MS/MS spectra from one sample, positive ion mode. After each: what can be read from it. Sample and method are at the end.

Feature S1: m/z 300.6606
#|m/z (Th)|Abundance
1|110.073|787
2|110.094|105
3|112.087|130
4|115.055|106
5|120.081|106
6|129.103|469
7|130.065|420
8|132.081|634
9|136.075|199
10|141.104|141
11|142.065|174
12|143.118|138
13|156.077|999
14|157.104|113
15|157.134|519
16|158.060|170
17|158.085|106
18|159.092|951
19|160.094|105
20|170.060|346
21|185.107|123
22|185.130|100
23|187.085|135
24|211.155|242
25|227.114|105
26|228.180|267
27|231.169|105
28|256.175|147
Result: Not annotated. RT = 159 s

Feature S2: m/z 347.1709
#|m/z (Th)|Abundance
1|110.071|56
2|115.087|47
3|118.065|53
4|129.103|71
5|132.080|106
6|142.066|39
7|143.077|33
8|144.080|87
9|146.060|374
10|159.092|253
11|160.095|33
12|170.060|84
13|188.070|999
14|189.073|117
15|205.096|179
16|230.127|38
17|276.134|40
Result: [M+H]+ of C17H22N4O4; probably CC(N)C(=O)NC(C)C(=O)NC(Cc1c[nH]c2ccccc12)C(=O)O or a near isomer. (p = 0.73). RT = 173 s.
Assigned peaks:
- 276.134: C14H18N3O3+ (loss of C3H5NO)
- 205.096: C11H13N2O2+
- 188.070: C11H10NO2+
- 170.060: C11H8NO+
- 159.092: C10H11N2+
- 146.060: C9H8NO+
- 144.080: C10H10N+
- 132.080: C9H10N+
- 118.065: C8H8N+
- 115.087: C5H11N2O+
- 110.071: C5H8N3+
Candidates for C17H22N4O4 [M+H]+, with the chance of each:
- CC(N)C(=O)NC(C)C(=O)NC(Cc1c[nH]c2ccccc12)C(=O)O (0.73)
- not listed (0.27)

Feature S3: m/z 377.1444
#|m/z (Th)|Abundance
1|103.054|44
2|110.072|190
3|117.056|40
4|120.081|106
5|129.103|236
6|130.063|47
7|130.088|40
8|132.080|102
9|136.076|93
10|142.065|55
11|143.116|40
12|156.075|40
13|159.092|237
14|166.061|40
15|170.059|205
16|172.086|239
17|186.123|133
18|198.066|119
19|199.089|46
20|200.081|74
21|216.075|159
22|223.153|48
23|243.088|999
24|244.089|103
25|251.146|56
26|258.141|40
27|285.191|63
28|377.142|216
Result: Likely Riboflavin, Cc1cc2nc3c(=O)[nH]c(=O)nc-3n(CC(O)C(O)C(O)CO)c2cc1C (C17H20N4O6, [M+H]+). Likely class: Pteridines and derivatives. (p = 0.75). RT = 198 s.
Assigned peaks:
- 377.142: C17H21N4O6+ precursor
- 216.075: C11H10N3O2+
- 200.081: C11H10N3O+
- 198.066: C11H8N3O+
- 186.123: C8H16N3O2+
- 172.086: C10H10N3+
- 170.059: C11H8NO+
- 166.061: C7H8N3O2+
- 159.092: C10H11N2+
- 143.116: C7H15N2O+
- 142.065: C10H8N+
- 136.076: C8H10NO+
- 132.080: C9H10N+
- 130.088: C6H12NO2+
- 117.056: C5H9O3+
- 110.072: C5H8N3+
- 103.054: C8H7+
Candidates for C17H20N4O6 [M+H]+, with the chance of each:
- Riboflavin, Cc1cc2nc3c(=O)[nH]c(=O)nc-3n(CC(O)C(O)C(O)CO)c2cc1C (0.75)
- Cc1cc2nc(-c3nnco3)c(=O)n(CC(O)C(O)C(O)CO)c2cc1C (0.07)
- Cc1cc2nc3[nH]c(=O)n(CC(O)C(O)C(O)CO)c(=O)c3nc2cc1C (0.04)
- Cc1cccc2c1nc1c(=O)n(C)c(=O)nc-1n2CC(O)C(O)C(O)CO (0.04)
- not listed (0.10)

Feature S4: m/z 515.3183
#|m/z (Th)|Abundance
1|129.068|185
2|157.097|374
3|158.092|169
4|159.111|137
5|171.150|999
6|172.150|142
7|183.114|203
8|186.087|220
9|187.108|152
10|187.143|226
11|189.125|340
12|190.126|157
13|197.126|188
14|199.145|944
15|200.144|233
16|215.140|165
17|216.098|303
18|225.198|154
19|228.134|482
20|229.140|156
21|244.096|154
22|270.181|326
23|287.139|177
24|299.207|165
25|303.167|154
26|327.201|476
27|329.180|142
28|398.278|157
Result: Likely formula C23H42N6O7 ([M+H]+, ion C23H43N6O7+). (p = 0.88). RT = 142 s.
Assigned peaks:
- 398.278: C19H36N5O4+
- 303.167: C12H23N4O5+
- 299.207: C14H27N4O3+
- 270.181: C13H24N3O3+
- 228.134: C10H18N3O3+
- 225.198: C13H25N2O+
- 216.098: C8H14N3O4+
- 215.140: C10H19N2O3+
- 200.144: C14H18N+
- 199.145: C10H19N2O2+
- 189.125: C8H17N2O3+
- 187.143: C9H19N2O2+
- 187.108: C8H15N2O3+
- 186.087: C7H12N3O3+
- 183.114: C9H15N2O2+
- 171.150: C9H19N2O+
- 158.092: C6H12N3O2+
- 157.097: C7H13N2O2+
Candidates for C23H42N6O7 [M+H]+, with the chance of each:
- CC(NC(=O)C(NC(=O)CNC(=O)C(C)NC(=O)C(NC(=O)C(N)C(C)C)C(C)C)C(C)C)C(=O)O (in silico) (0.17)
- not listed (0.83)

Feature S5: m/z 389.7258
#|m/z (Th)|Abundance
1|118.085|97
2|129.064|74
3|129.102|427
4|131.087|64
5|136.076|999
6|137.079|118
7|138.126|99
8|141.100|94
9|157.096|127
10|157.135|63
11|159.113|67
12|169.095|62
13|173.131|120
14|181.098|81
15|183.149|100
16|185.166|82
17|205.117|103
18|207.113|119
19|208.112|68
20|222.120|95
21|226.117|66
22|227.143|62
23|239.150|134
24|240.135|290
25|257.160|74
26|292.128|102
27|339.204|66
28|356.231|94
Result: Low-mass fragments fit 118.085 C5H12NO2+. RT = 128 s

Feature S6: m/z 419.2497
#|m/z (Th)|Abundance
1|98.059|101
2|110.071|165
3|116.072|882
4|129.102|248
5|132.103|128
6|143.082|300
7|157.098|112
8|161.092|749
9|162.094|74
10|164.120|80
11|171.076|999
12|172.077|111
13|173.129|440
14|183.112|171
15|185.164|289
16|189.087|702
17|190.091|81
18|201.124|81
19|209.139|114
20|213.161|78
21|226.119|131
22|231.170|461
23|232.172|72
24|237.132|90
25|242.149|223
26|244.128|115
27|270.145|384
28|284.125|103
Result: Tentatively CC(C)CC(NC(=O)C(NC(=O)C(NC(=O)C(N)CO)C(C)O)C(C)C)C(=O)O or a related isomer (C18H34N4O7, [M+H]+). (p = 0.51). RT = 158 s.
Assigned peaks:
- 270.145: C12H20N3O4+
- 244.128: C10H18N3O4+
- 242.149: C11H20N3O3+
- 237.132: C10H21O6+
- 231.170: C11H23N2O3+
- 226.119: C10H16N3O3+
- 213.161: C11H21N2O2+
- 201.124: C9H17N2O3+
- 189.087: C7H13N2O4+
- 185.164: C10H21N2O+
- 183.112: C9H15N2O2+
- 173.129: C8H17N2O2+
- 171.076: C7H11N2O3+
- 161.092: C6H13N2O3+
- 157.098: C7H13N2O2+
- 143.082: C6H11N2O2+
- 132.103: C6H14NO2+
- 116.072: C5H10NO2+
- 110.071: C5H8N3+
- 98.059: C5H8NO+
Candidates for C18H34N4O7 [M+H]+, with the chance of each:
- CC(C)CC(NC(=O)C(NC(=O)C(NC(=O)C(N)CO)C(C)O)C(C)C)C(=O)O (0.22)
- CCC(C)C(NC(=O)C(NC(=O)C(NC(=O)C(N)CO)C(C)O)C(C)C)C(=O)O (in silico) (0.04)
- not listed (0.74)

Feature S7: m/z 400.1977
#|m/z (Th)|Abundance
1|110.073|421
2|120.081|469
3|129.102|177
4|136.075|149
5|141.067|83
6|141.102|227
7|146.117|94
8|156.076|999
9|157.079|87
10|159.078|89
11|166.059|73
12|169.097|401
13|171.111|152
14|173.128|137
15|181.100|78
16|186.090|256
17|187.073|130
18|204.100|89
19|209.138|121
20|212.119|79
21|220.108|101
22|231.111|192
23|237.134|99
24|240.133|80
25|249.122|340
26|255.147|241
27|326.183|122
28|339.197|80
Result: Unknown. RT = 184 s

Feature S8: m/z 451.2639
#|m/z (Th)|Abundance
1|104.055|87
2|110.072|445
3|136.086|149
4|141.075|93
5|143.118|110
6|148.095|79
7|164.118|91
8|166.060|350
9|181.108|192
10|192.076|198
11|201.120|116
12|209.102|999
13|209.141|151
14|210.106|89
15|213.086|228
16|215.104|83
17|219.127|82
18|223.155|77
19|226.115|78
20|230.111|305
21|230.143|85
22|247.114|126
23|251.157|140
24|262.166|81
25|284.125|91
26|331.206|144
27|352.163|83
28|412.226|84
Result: Unassigned. RT = 124 s

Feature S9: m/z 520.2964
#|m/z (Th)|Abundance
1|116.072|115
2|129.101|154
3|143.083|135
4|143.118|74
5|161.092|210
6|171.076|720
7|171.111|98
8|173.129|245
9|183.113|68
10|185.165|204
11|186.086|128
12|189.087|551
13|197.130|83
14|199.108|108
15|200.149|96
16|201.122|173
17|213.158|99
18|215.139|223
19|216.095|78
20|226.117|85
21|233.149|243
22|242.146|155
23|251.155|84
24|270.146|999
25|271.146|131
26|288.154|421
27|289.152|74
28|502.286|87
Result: Tentatively Seryl-Threonyl-Valyl-Leucyl-Threonine, CC(C)CC(NC(=O)C(NC(=O)C(NC(=O)C(N)CO)C(C)O)C(C)C)C(=O)NC(C(=O)O)C(C)O or a related isomer (C22H41N5O9, [M+H]+). Likely class: Carboxylic acids and derivatives. (p = 0.50). RT = 143 s.
Assigned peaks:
- 502.286: C22H40N5O8+ (loss of H2O)
- 289.152: C11H21N4O5+
- 270.146: C12H20N3O4+
- 251.155: C17H19N2+
- 242.146: C6H20N5O5+
- 233.149: C10H21N2O4+
- 226.117: C10H16N3O3+
- 215.139: C10H19N2O3+
- 200.149: C8H18N5O+
- 199.108: C9H15N2O3+
- 197.130: C10H17N2O2+
- 189.087: C7H13N2O4+
- 186.086: C7H12N3O3+
- 185.165: C10H21N2O+
- 183.113: C9H15N2O2+
- 173.129: C8H17N2O2+
- 171.076: C7H11N2O3+
- 161.092: C6H13N2O3+
- 143.118: C7H15N2O+
- 143.083: C6H11N2O2+
- 116.072: C5H10NO2+
Candidates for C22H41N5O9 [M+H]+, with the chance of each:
- Seryl-Threonyl-Valyl-Leucyl-Threonine, CC(C)CC(NC(=O)C(NC(=O)C(NC(=O)C(N)CO)C(C)O)C(C)C)C(=O)NC(C(=O)O)C(C)O (0.17)
- not listed (0.83)

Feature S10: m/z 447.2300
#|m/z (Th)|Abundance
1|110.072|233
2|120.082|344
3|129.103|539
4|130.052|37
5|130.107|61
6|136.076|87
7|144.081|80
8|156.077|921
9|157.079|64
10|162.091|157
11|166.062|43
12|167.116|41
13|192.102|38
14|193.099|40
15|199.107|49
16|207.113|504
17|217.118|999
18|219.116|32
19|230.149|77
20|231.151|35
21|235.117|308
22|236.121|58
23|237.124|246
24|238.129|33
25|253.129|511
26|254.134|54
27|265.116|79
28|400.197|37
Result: Candidate ion formulas, none certain: C24H35N2O4S+ (score 0.11, explains 97%). RT = 171 s

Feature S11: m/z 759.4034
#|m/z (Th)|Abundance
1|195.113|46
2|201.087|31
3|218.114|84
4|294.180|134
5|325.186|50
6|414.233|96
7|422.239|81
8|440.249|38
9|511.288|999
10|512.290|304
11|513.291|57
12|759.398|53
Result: Candidate ion formulas, none certain: C40H59N2O12+ (score 0.12, explains 100%); C35H59N4O14+ (score 0.12, explains 100%). RT = 223 s

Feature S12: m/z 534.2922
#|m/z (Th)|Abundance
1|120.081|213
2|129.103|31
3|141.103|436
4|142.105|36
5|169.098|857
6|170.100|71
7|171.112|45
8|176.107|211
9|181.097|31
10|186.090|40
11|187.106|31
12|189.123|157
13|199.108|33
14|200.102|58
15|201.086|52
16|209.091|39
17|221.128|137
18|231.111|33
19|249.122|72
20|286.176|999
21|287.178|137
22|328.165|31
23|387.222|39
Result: Unknown. RT = 213 s

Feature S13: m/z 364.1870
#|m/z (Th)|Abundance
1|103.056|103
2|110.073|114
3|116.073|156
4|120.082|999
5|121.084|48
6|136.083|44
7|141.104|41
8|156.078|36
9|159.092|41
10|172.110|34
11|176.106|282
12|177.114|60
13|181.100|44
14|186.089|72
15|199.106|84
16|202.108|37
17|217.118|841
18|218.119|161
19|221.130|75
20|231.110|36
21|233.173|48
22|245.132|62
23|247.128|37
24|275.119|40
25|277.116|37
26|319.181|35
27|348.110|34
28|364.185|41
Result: Likely formula C18H25N3O5 ([M+H]+, ion C18H26N3O5+). (p = 0.90). RT = 151 s.
Assigned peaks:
- 364.185: C18H26N3O5+ precursor
- 275.119: C18H15N2O+ (loss of H11NO4)
- 221.130: C12H17N2O2+
- 218.119: C13H16NO2+
- 217.118: C9H17N2O4+
- 199.106: C9H15N2O3+
- 186.089: C7H12N3O3+
- 181.100: C14H13+
- 176.106: C11H14NO+
- 159.092: C10H11N2+
- 141.104: C7H13N2O+
- 116.073: C5H10NO2+
- 103.056: C8H7+
Candidates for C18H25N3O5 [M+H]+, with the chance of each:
- Phe-Pro-Thr, CC(O)C(NC(=O)C1CCCN1C(=O)C(N)Cc1ccccc1)C(=O)O (0.49)
- Phe-Thr-Pro, CC(O)C(NC(=O)C(N)Cc1ccccc1)C(=O)N1CCCC1C(=O)O (0.03)
- not listed (0.48)

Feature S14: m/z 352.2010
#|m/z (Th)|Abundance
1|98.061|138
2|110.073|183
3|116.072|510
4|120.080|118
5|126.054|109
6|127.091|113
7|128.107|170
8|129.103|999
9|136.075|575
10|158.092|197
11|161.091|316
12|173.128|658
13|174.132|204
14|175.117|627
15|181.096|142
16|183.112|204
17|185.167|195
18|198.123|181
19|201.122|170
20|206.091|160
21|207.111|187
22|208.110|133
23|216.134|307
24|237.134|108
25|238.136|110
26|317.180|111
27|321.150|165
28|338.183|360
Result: Low-mass fragments fit 161.091 C6H13N2O3+, 116.072 C5H10NO2+. RT = 166 s

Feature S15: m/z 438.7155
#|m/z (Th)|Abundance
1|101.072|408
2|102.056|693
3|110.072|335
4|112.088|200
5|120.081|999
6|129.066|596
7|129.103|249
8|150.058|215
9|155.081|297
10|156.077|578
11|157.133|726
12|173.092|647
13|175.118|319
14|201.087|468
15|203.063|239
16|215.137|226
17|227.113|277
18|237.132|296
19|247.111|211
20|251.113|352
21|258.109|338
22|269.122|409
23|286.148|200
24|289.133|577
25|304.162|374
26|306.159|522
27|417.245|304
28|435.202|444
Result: Low-mass fragments fit 102.056 C4H8NO2+, 101.072 C4H9N2O+. RT = 198 s

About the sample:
Species: Homo sapiens
Mass spectrometer: maXis
Study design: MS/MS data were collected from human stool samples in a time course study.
Method: maXis instrument, MS/MS
Material: stool
Title: Human Stool Study from Human Stool
